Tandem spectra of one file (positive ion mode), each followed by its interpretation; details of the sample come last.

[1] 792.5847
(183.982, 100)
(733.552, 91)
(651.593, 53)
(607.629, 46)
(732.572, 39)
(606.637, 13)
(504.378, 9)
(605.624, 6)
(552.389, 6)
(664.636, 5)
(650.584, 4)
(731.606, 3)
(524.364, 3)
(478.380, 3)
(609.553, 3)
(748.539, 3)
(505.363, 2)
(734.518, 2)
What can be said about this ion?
Ion formula probably C46H83NO7P+. This scan alone may not settle the call. Elutes at 56.0 min.

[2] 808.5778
(146.982, 100) <C2H5NaO4P+>
(625.515, 92)
(603.534, 51) <C39H71O4+>
(749.507, 27) <C41H75NaO8P+>
(184.073, 22)
(808.581, 11) <precursor>
(626.518, 9)
(467.252, 9) <C23H41NaO6P+>
(265.252, 5) <C18H33O+>
(604.537, 5)
(750.513, 3)
(504.344, 2)
What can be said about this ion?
The ion is C44H84NNaO8P+. Confidence 0.95. Elutes at 55.9 min.

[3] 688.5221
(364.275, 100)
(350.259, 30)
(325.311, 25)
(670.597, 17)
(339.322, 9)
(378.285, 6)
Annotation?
Likely formula C38H74NO7P ([M+H]+, ion C38H75NO7P+). Class: Glycerophospholipids. This scan alone may not settle the call. Confidence 0.93. Elutes at 56.4 min.

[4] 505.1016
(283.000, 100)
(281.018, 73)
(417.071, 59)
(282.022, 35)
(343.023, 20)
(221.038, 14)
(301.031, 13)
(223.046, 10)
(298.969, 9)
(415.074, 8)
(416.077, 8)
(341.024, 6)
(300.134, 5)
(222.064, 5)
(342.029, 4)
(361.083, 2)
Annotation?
Likely siloxane background ion. This scan alone may not settle the call. Confidence 0.93. Elutes at 55.7 min.

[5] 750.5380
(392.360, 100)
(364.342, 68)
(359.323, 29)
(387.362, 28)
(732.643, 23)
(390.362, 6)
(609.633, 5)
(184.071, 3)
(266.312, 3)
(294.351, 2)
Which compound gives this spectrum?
The ion is C43H77NO7P+. This scan alone may not settle the call. Elutes at 56.8 min.

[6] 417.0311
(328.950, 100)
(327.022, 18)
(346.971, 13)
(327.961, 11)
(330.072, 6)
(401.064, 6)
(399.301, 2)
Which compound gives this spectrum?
Likely inorganic or metal-containing ion. This scan alone may not settle the call. Confidence 0.78. Elutes at 55.7 min.

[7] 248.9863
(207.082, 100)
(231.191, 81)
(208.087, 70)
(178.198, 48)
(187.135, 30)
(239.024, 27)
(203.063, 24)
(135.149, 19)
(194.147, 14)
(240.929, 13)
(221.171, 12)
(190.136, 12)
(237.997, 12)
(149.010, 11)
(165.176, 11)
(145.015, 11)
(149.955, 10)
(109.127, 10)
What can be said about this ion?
Likely inorganic or metal-containing ion. This scan alone may not settle the call. Confidence 0.78. Elutes at 55.8 min.

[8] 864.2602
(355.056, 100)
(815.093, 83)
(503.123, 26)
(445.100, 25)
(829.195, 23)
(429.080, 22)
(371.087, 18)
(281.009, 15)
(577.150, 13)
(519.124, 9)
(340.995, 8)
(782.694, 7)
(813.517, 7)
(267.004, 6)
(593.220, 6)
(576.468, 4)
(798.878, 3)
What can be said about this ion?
Likely siloxane background ion. This scan alone may not settle the call. Confidence 0.93. Elutes at 56.7 min.

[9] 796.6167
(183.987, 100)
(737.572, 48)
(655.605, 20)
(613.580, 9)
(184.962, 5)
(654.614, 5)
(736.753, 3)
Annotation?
Ion formula probably C46H87NO7P+. This scan alone may not settle the call. Elutes at 56.8 min.

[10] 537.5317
(282.278, 100) <C18H36NO+>
(299.305, 53) <C18H39N2O+>
(281.295, 28) <C18H37N2+>
(283.282, 6)
(537.534, 3) <precursor>
(300.308, 3)
Which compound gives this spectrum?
Tentatively N-[2-(hexadecanoylamino)ethyl]hexadecanamide, CCCCCCCCCCCCCCCC(=O)NCCNC(=O)CCCCCCCCCCCCCCC or a related isomer (C34H68N2O2, [M+H]+). Class: Fatty Acyls. Confidence 0.68. Elutes at 57.4 min.
Possible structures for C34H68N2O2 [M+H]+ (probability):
- N-[2-(hexadecanoylamino)ethyl]hexadecanamide, CCCCCCCCCCCCCCCC(=O)NCCNC(=O)CCCCCCCCCCCCCCC: 0.68
- none of these: 0.32

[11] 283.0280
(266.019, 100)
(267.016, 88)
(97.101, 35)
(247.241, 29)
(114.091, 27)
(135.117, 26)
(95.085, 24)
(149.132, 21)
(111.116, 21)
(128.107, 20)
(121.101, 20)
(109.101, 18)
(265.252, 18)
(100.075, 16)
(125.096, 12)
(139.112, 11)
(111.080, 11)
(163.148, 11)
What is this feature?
No annotation. Elutes at 55.8 min.

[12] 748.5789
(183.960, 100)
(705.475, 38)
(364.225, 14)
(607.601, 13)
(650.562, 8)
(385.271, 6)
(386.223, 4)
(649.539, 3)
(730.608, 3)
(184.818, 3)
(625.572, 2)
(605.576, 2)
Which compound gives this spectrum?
Ion formula probably C41H83NO8P+. This scan alone may not settle the call. Much of the strong signal is not assigned to this ion. Elutes at 57.1 min.

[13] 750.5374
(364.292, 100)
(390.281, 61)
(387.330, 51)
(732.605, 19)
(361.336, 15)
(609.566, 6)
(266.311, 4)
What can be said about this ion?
Ion formula probably C43H77NO7P+. This scan alone may not settle the call. Elutes at 55.7 min.

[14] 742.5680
(683.496, 100) <C37H73NaO7P+>
(537.522, 40) <C35H69O3+>
(742.570, 26) <precursor>
(146.981, 24) <C2H5NaO4P+>
(559.504, 12) <C35H68NaO3+>
(184.073, 7)
Annotation?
Ion formula probably C40H82NNaO7P+. Class: Glycerophospholipids. This scan alone may not settle the call. Confidence 0.70. Elutes at 57.4 min.

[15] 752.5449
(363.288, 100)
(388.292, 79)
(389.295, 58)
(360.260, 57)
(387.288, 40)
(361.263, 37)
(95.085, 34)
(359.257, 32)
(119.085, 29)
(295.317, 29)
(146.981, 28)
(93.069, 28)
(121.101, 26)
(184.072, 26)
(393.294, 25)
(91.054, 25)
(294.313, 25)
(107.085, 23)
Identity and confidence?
Fragments with one fitting formula: 121.101 C9H13+, 119.085 C9H11+, 107.085 C8H11+, 95.085 C7H11+, 93.069 C7H9+, 91.054 C7H7+. Often a marker: 91.054 (benzyl or tropylium); isomers are possible. Elutes at 56.7 min.

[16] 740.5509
(681.481, 100) <C37H71NaO7P+>
(146.981, 98) <C2H5NaO4P+>
(279.268, 39) <C19H35O+>
(535.507, 29) <C35H67O3+>
(557.489, 16) <C35H66NaO3+>
(740.555, 14) <precursor>
(95.085, 6) <C7H11+>
(121.101, 5) <C9H13+>
(135.117, 5) <C10H15+>
(109.101, 4) <C8H13+>
(362.276, 4)
(97.064, 4)
(261.257, 3)
(363.280, 3)
(97.101, 3)
(123.116, 2)
(93.069, 2)
(239.237, 2)
Which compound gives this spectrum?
Likely formula C40H80NO7P ([M+Na]+, ion C40H80NNaO7P+). Confidence 0.88. Elutes at 57.2 min.

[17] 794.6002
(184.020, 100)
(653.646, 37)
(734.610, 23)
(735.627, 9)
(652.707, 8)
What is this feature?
Ion formula probably C46H85NO7P+. This scan alone may not settle the call. Much of the strong signal is not assigned to this ion. Elutes at 56.7 min.

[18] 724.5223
(364.259, 100) <C18H39NO4P+>
(361.297, 32) <C23H39NO2+•>
(706.566, 13)
(600.533, 6) <C39H70NO3+>
(599.551, 5)
(583.494, 3)
(266.273, 2)
What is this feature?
Ion formula probably C41H75NO7P+. Class: Glycerophospholipids. Confidence 0.80. Elutes at 56.0 min.

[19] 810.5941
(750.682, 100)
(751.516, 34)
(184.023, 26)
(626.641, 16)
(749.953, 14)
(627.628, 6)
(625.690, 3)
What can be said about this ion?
The ion is C46H85NO8P+. This scan alone may not settle the call. Much of the strong signal is not assigned to this ion. Elutes at 56.2 min.

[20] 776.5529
(390.311, 100) <C21H45NO3P+>
(387.349, 39) <C26H45NO+•>
(758.641, 11)
(635.626, 6)
(510.338, 2)
(292.332, 2)
What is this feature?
Ion formula probably C45H79NO7P+. This scan alone may not settle the call. Confidence 0.71. Elutes at 56.1 min.

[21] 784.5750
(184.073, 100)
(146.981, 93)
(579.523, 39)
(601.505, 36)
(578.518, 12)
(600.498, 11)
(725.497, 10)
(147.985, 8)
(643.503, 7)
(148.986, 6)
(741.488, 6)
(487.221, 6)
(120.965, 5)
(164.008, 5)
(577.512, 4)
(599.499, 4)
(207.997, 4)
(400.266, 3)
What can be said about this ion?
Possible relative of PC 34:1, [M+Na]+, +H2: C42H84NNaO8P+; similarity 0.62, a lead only. Elutes at 56.2 min.

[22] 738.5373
(378.254, 100)
(361.253, 28) <C26H33O+>
(720.584, 14)
(390.278, 3)
What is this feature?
Ion formula probably C42H77NO7P+. Class: Glycerophospholipids. This scan alone may not settle the call. Confidence 0.75. Elutes at 56.4 min.

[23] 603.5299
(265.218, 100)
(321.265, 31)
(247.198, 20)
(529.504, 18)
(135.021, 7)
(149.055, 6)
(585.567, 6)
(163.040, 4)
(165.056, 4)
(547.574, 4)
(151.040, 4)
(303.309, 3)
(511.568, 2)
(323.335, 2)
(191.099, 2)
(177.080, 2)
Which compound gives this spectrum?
The ion is C39H71O4+. This scan alone may not settle the call. Elutes at 56.4 min.

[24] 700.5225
(364.247, 100) <C21H34NO4+>
(337.293, 29)
(682.546, 12)
(390.269, 4)
(362.271, 4)
Best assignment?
Ion formula probably C39H75NO7P+. This scan alone may not settle the call. Confidence 0.83. Elutes at 56.0 min.

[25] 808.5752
(625.515, 100)
(749.507, 62) <C41H75NaO8P+>
(184.073, 60)
(146.982, 58) <C2H5NaO4P+>
(808.580, 40) <precursor>
(603.533, 30) <C39H71O4+>
(626.518, 8)
(750.513, 6)
(604.536, 3)
(467.252, 2)
Annotation?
Tentatively the lipid PC 36:2 (C44H84NO8P, [M+Na]+). This scan alone may not settle the call. Confidence 0.64. Elutes at 57.0 min.

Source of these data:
Species: Homo sapiens
Instrument: LTQ Orbitrap Velos
Study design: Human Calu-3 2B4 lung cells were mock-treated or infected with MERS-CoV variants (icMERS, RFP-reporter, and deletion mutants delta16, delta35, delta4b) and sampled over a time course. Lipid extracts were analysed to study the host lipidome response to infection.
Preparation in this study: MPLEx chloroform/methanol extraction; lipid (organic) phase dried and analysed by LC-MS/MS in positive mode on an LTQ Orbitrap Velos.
Time: 7 hours
Treatment: MERS-CoV delta4b mutant infection
Method: lipidomics, positive mode
Material: Calu-3 2B4 cells
Study: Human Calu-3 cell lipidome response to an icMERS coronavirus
